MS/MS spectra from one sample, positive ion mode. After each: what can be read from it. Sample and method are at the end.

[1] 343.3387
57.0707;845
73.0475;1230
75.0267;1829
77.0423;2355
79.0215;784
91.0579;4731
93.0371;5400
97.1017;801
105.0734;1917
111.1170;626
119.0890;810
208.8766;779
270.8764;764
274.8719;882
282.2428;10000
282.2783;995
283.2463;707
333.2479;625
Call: Low-mass fragments fit 111.1170 C8H15+, 97.1017 C7H13+. Formula: undetermined. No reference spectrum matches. Observed at 2916 s.

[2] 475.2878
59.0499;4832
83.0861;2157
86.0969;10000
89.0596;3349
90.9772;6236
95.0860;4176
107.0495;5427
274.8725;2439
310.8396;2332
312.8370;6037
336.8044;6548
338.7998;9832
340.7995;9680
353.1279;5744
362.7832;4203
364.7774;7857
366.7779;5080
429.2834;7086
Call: Mass differences fit CH2O2 to 429.2834. Low-mass fragments fit 107.0495 C7H7O+, 95.0860 C7H11+, 89.0596 C4H9O2+, 86.0969 C5H12N+, 83.0861 C6H11+. Often a marker: 89.0596 (polyethylene glycol unit); isomers are possible. Formula: undetermined. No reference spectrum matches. Observed at 2912 s.

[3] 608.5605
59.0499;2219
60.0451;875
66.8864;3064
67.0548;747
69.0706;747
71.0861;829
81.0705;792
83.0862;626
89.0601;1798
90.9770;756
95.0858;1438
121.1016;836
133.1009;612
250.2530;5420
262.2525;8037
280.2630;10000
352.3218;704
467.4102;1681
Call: The ion is C38H74NO4+. Observed at 2905 s.

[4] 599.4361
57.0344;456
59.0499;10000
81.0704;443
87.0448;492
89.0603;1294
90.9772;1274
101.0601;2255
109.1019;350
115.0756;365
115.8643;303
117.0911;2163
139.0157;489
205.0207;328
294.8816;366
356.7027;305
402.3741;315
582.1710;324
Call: [M+H]+ of C30H62O11; a weak lead is CC(O)COC(C)COC(C)COC(C)COC(C)COCC(C)OCC(C)OCC(C)OCC(C)OCC(C)O or something close to it. Estimated probability 0.52. Observed at 2913 s.
Chance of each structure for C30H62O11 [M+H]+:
PPG (10), CC(O)COC(C)COC(C)COC(C)COC(C)COC(C)COC(C)COC(C)COC(C)COC(C)CO, p=30%
CC(O)COC(C)COC(C)COC(C)COC(C)COCC(C)OCC(C)OCC(C)OCC(C)OCC(C)O, p=13%
other, p=57%
Peaks:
57.0344 C3H5O+
59.0499 C3H7O+
81.0704 C6H9+
87.0448 C4H7O2+
89.0603 C4H9O2+
101.0601 C5H9O2+
117.0911 C6H13O2+

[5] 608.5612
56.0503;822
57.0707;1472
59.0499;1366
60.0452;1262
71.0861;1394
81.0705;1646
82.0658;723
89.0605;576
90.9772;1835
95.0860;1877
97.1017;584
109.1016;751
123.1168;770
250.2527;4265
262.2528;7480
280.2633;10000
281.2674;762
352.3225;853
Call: The ion is C38H74NO4+. Estimated probability 1.00. Observed at 2912 s.
Peaks:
56.0503 C3H6N+
57.0707 C4H9+
59.0499 C3H7O+
60.0452 C2H6NO+
71.0861 C5H11+
81.0705 C6H9+
82.0658 C5H8N+
95.0860 C7H11+
97.1017 C7H13+
109.1016 C8H13+
123.1168 C9H15+
262.2528 C18H32N+
352.3225 C22H42NO2+

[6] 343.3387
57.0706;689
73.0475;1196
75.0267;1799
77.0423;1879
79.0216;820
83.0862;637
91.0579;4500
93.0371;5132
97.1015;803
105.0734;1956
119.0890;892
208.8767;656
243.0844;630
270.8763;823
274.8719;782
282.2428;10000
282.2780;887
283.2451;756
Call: Low-mass fragments fit 97.1015 C7H13+, 83.0862 C6H11+. Formula: undetermined. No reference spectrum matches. Observed at 2921 s.

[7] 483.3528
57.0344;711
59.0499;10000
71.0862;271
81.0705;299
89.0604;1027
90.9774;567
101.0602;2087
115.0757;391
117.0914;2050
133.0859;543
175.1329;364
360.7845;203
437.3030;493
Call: Likely PPG (8), CC(O)COC(C)COC(C)COC(C)COC(C)COC(C)COC(C)COC(C)CO or a close isomer (C24H50O9, [M+H]+). Estimated probability 0.89. Observed at 2918 s.
Chance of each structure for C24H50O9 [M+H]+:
PPG (8), CC(O)COC(C)COC(C)COC(C)COC(C)COC(C)COC(C)COC(C)CO, p=21%
CC(O)COC(C)COC(C)COC(C)COCC(C)OCC(C)OCC(C)OCC(C)O, p=12%
other, p=67%
Peaks:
57.0344 C3H5O+
59.0499 C3H7O+
89.0604 C4H9O2+
101.0602 C5H9O2+
117.0914 C6H13O2+
133.0859 C6H13O3+

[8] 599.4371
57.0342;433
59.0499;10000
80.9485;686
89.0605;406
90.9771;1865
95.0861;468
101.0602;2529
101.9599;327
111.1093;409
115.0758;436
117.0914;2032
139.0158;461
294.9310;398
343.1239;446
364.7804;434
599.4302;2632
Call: [M+H]+ of C30H62O11; a weak lead is CC(O)COC(C)COC(C)COC(C)COC(C)COCC(C)OCC(C)OCC(C)OCC(C)OCC(C)O or something close to it. Class: Organooxygen compounds. Estimated probability 0.52. Observed at 2921 s.
Chance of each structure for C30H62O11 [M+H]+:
PPG (10), CC(O)COC(C)COC(C)COC(C)COC(C)COC(C)COC(C)COC(C)COC(C)COC(C)CO, p=30%
CC(O)COC(C)COC(C)COC(C)COC(C)COCC(C)OCC(C)OCC(C)OCC(C)OCC(C)O, p=13%
other, p=57%
Peaks:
57.0342 C3H5O+
59.0499 C3H7O+
89.0605 C4H9O2+
95.0861 C7H11+
101.0602 C5H9O2+
115.0758 C6H11O2+
117.0914 C6H13O2+

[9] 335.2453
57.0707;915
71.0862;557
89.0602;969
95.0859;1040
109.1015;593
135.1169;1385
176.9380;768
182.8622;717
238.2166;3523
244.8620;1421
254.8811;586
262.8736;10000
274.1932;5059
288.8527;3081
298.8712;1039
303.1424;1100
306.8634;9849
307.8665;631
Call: Low-mass fragments fit 135.1169 C10H15+, 109.1015 C8H13+, 95.0859 C7H11+, 89.0602 C4H9O2+, 71.0862 C5H11+. Formula: undetermined. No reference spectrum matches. Observed at 2918 s.

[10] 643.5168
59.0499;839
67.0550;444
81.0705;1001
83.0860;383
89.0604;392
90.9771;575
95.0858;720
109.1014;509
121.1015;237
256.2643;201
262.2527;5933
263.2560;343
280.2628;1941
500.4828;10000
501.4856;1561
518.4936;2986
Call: [M+H]+ of C36H71N2O5P; a weak lead is CCCCCCCCCC=CCCC=CC(O)C(COP(=O)(O)CCN)NC(=O)CCCCCCCCCCCCCCC or something close to it. Estimated probability 0.52. Observed at 2904 s.
Chance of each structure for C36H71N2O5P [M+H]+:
CCCCCCCCCC=CCCC=CC(O)C(COP(=O)(O)CCN)NC(=O)CCCCCCCCCCCCCCC, p=38%
other, p=62%
Peaks:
59.0499 C3H7O+
67.0550 C5H7+
81.0705 C6H9+
95.0858 C7H11+
109.1014 C8H13+
500.4828 C34H62NO+
518.4936 C34H64NO2+

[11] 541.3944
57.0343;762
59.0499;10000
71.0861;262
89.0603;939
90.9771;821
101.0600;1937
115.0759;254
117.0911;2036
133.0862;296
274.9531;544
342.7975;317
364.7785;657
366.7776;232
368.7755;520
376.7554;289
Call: [M+H]+ of C27H56O10; best candidate, uncertain: PPG (9), CC(O)COC(C)COC(C)COC(C)COC(C)COC(C)COC(C)COC(C)COC(C)CO. Estimated probability 0.63. Observed at 2903 s.
Chance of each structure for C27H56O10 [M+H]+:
PPG (9), CC(O)COC(C)COC(C)COC(C)COC(C)COC(C)COC(C)COC(C)COC(C)CO, p=63%
other, p=37%
Peaks:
57.0343 C3H5O+
59.0499 C3H7O+
89.0603 C4H9O2+
101.0600 C5H9O2+
117.0911 C6H13O2+

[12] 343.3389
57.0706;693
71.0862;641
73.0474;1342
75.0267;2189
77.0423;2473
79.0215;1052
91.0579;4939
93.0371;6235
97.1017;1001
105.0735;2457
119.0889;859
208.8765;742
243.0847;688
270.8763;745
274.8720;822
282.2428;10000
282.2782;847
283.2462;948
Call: Low-mass fragments fit 97.1017 C7H13+, 71.0862 C5H11+. Formula: undetermined. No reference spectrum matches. Observed at 2910 s.

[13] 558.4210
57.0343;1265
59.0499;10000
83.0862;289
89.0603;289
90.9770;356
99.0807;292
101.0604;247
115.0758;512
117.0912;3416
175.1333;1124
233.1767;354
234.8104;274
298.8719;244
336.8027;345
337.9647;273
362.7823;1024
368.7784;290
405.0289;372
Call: [M+NH4]+ of C27H56O10; best candidate, uncertain: PPG (9), CC(O)COC(C)COC(C)COC(C)COC(C)COC(C)COC(C)COC(C)COC(C)CO. Class: Organooxygen compounds. Estimated probability 0.57. Observed at 2905 s.
Chance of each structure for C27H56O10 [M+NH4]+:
PPG (9), CC(O)COC(C)COC(C)COC(C)COC(C)COC(C)COC(C)COC(C)COC(C)CO, p=57%
other, p=43%
Peaks:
57.0343 C3H5O+
59.0499 C3H7O+
115.0758 C6H11O2+
117.0912 C6H13O2+
175.1333 C9H19O3+

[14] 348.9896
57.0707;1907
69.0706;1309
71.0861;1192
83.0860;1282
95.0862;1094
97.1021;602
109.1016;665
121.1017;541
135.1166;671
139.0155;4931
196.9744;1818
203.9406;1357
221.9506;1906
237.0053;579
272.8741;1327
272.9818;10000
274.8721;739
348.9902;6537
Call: The ion is C9H18Cl3NaO4P+. Observed at 2915 s.

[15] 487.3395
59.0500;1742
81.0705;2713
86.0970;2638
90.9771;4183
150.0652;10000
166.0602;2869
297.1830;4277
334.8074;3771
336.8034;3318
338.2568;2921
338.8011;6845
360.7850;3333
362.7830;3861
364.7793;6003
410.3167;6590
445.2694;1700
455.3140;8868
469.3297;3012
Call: Mass differences fit H2O to 469.3297, CH4O to 455.3140. Low-mass fragments fit 86.0970 C5H12N+, 81.0705 C6H9+. Often a marker: 86.0970 (leucine or isoleucine immonium); isomers are possible. Formula: undetermined. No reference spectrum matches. Observed at 2921 s.

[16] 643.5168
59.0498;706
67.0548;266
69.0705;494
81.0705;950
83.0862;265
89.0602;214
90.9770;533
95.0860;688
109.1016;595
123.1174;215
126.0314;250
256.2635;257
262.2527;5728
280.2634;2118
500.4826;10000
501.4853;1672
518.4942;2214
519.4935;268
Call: [M+H]+ of C36H71N2O5P; a weak lead is CCCCCCCCCC=CCCC=CC(O)C(COP(=O)(O)CCN)NC(=O)CCCCCCCCCCCCCCC or something close to it. Estimated probability 0.52. Observed at 2922 s.
Chance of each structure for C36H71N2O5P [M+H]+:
CCCCCCCCCC=CCCC=CC(O)C(COP(=O)(O)CCN)NC(=O)CCCCCCCCCCCCCCC, p=38%
other, p=62%
Peaks:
59.0498 C3H7O+
69.0705 C5H9+
81.0705 C6H9+
95.0860 C7H11+
109.1016 C8H13+
500.4826 C34H62NO+
518.4942 C34H64NO2+

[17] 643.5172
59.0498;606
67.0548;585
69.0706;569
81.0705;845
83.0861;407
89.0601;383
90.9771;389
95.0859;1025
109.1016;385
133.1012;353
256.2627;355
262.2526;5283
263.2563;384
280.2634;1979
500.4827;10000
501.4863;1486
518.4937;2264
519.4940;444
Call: [M+H]+ of C36H71N2O5P; a weak lead is CCCCCCCCCC=CCCC=CC(O)C(COP(=O)(O)CCN)NC(=O)CCCCCCCCCCCCCCC or something close to it. Estimated probability 0.52. Observed at 2910 s.
Chance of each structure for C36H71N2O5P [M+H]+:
CCCCCCCCCC=CCCC=CC(O)C(COP(=O)(O)CCN)NC(=O)CCCCCCCCCCCCCCC, p=38%
other, p=62%
Peaks:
59.0498 C3H7O+
67.0548 C5H7+
69.0706 C5H9+
81.0705 C6H9+
83.0861 C6H11+
95.0859 C7H11+
500.4827 C34H62NO+
518.4937 C34H64NO2+

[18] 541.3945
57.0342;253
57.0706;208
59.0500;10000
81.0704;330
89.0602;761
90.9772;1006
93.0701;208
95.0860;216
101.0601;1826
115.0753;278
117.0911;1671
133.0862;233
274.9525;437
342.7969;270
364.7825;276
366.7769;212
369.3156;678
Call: [M+H]+ of C27H56O10; best candidate, uncertain: PPG (9), CC(O)COC(C)COC(C)COC(C)COC(C)COC(C)COC(C)COC(C)COC(C)CO. Class: Organooxygen compounds. Estimated probability 0.62. Observed at 2915 s.
Chance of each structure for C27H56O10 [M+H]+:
PPG (9), CC(O)COC(C)COC(C)COC(C)COC(C)COC(C)COC(C)COC(C)COC(C)CO, p=62%
other, p=38%
Peaks:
59.0500 C3H7O+
89.0602 C4H9O2+
101.0601 C5H9O2+
117.0911 C6H13O2+

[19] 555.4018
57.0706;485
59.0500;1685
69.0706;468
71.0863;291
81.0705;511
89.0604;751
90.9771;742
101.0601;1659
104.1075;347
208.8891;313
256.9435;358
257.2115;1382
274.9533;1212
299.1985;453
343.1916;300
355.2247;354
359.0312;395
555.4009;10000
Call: Best ion formula, uncertain: C33H56NaO5+. Observed at 2918 s.
Peaks:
57.0706 C4H9+
59.0500 C3H7O+
69.0706 C5H9+
71.0863 C5H11+
81.0705 C6H9+
101.0601 C5H9O2+
257.2115 C15H29O3+
299.1985 C18H28NaO2+
355.2247 C21H32NaO3+
555.4009 precursor

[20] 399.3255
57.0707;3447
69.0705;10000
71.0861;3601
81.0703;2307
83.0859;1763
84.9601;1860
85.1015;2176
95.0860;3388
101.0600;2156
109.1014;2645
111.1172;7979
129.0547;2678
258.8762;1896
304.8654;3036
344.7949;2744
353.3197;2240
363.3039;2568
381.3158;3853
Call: Mass differences fit H2O to 381.3158. Low-mass fragments fit 129.0547 C6H9O3+, 111.1172 C8H15+, 109.1014 C8H13+, 101.0600 C5H9O2+, 95.0860 C7H11+, 85.1015 C6H13+, 83.0859 C6H11+, 81.0703 C6H9+, 71.0861 C5H11+, 69.0705 C5H9+. Formula: undetermined. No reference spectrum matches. Observed at 2921 s.

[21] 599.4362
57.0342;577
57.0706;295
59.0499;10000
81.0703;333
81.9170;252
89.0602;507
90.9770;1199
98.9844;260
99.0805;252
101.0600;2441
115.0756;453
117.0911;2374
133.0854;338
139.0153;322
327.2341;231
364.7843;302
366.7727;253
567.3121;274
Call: [M+H]+ of C30H62O11; a weak lead is CC(O)COC(C)COC(C)COC(C)COC(C)COCC(C)OCC(C)OCC(C)OCC(C)OCC(C)O or something close to it. Class: Organooxygen compounds. Estimated probability 0.52. Observed at 2907 s.
Chance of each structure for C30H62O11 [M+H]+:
PPG (10), CC(O)COC(C)COC(C)COC(C)COC(C)COC(C)COC(C)COC(C)COC(C)COC(C)CO, p=30%
CC(O)COC(C)COC(C)COC(C)COC(C)COCC(C)OCC(C)OCC(C)OCC(C)OCC(C)O, p=13%
other, p=57%
Peaks:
57.0342 C3H5O+
59.0499 C3H7O+
89.0602 C4H9O2+
101.0600 C5H9O2+
115.0756 C6H11O2+
117.0911 C6H13O2+

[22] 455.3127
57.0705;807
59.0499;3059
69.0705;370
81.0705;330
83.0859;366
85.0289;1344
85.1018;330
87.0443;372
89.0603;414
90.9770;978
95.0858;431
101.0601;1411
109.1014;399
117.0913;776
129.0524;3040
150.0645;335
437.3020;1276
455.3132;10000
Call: Best ion formula, uncertain: C27H44NaO4+. Another ion of the same compound would help confirm this. Estimated probability 0.63. Observed at 2911 s.
Peaks:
57.0705 C4H9+
59.0499 C3H7O+
69.0705 C5H9+
81.0705 C6H9+
83.0859 C6H11+
85.0289 C4H5O2+
85.1018 C6H13+
87.0443 C4H7O2+
95.0858 C7H11+
101.0601 C5H9O2+
109.1014 C8H13+
117.0913 C6H13O2+
129.0524 C4H10NaO3+
455.3132 precursor

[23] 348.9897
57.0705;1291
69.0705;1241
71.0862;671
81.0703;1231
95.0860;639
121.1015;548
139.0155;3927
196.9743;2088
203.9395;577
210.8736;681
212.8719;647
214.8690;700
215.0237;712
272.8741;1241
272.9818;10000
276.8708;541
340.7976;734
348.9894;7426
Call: The ion is C9H18Cl3NaO4P+. Observed at 2909 s.

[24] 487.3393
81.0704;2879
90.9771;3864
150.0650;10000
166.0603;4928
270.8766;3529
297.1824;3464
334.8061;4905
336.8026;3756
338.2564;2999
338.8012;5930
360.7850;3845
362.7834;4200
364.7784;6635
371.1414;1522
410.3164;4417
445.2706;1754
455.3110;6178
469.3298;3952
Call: Mass differences fit H2O to 469.3298. Low-mass fragments fit 81.0704 C6H9+. Formula: undetermined. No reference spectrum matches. Observed at 2915 s.

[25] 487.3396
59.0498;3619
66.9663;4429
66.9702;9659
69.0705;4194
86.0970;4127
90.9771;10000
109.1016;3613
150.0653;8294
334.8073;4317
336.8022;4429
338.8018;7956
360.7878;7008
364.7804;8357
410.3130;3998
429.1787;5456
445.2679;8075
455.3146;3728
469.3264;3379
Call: Mass differences fit CH4O to 455.3146. Low-mass fragments fit 109.1016 C8H13+, 86.0970 C5H12N+, 69.0705 C5H9+, 59.0498 C3H7O+. Often a marker: 86.0970 (leucine or isoleucine immonium); isomers are possible. Formula: undetermined. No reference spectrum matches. Observed at 2909 s.

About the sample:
Source: Vulcanidas insolatus
Instrument: Q Exactive
Study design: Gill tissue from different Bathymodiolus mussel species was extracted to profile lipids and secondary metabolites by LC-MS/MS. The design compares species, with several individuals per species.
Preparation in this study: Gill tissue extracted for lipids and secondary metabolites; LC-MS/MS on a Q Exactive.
Material: gill tissue
Data set: Bathymodiolus comp
MassIVE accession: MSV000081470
